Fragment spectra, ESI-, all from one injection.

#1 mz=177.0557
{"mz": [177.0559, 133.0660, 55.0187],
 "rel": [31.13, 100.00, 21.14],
 "annotation": ["C10H9O3- precursor", "C9H9O-", "C3H3O-"]}
Call: Likely formula C10H10O3 ([M-H]-, ion C10H9O3-). Estimated probability 0.99.
Candidates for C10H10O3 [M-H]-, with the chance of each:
- 3-Benzoylpropionic acid, O=C(O)CCC(=O)c1ccccc1: 0.38
- 2-propanoylbenzoic acid, CCC(=O)c1ccccc1C(=O)O: 0.05
- something else: 0.57

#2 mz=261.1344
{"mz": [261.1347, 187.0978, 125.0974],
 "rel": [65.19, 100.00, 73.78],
 "annotation": ["C12H21O6- precursor", "C9H15O4-", "C8H13O-"]}
Call: Composition C12H21O6-; not identified further. Class: Hydroxy acids and derivatives. Estimated probability 1.00.

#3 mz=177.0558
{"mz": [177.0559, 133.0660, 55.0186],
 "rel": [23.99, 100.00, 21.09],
 "annotation": ["C10H9O3- precursor", "C9H9O-", "C3H3O-"]}
Call: Likely formula C10H10O3 ([M-H]-, ion C10H9O3-). Estimated probability 0.99.
Candidates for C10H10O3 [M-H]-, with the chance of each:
- 3-Benzoylpropionic acid, O=C(O)CCC(=O)c1ccccc1: 0.22
- 2-propanoylbenzoic acid, CCC(=O)c1ccccc1C(=O)O: 0.05
- something else: 0.73

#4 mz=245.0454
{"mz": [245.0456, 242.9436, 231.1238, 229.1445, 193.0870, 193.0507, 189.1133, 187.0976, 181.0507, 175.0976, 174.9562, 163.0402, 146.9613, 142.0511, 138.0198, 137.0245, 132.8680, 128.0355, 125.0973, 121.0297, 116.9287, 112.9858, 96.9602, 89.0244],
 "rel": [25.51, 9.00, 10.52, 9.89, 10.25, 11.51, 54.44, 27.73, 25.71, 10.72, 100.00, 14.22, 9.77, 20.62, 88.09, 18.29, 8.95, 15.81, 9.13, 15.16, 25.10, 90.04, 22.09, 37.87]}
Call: Low-mass fragments fit 142.0511 C6H8NO3-, 128.0355 C5H6NO3-, 89.0244 C3H5O3-. Often a marker: 89.0244 (lactate); isomers are possible. Formula: undetermined. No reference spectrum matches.

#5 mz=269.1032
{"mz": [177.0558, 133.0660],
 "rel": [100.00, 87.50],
 "annotation": ["C10H9O3-", "C9H9O-"]}
Call: Likely formula C13H18O6 ([M-H]-, ion C13H17O6-). Estimated probability 0.92.

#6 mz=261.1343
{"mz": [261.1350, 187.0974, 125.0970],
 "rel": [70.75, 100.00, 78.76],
 "annotation": ["C12H21O6- precursor", "C9H15O4-", "C8H13O-"]}
Call: Composition C12H21O6-; not identified further. Estimated probability 0.91.

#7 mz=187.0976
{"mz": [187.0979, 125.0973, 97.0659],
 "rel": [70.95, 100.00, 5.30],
 "annotation": ["C9H15O4- precursor", "C8H13O-", "C6H9O-"]}
Call: [M-H]- of C9H16O4; probably Azelaic acid, O=C(O)CCCCCCCC(=O)O or a near isomer. Estimated probability 0.75.
Candidates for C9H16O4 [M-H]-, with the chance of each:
- Azelaic acid, O=C(O)CCCCCCCC(=O)O: 0.45
- something else: 0.55

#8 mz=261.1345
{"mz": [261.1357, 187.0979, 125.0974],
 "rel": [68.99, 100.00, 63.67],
 "annotation": ["C12H21O6- precursor", "C9H15O4-", "C8H13O-"]}
Call: Composition C12H21O6-; not identified further. Class: Hydroxy acids and derivatives. Estimated probability 1.00.
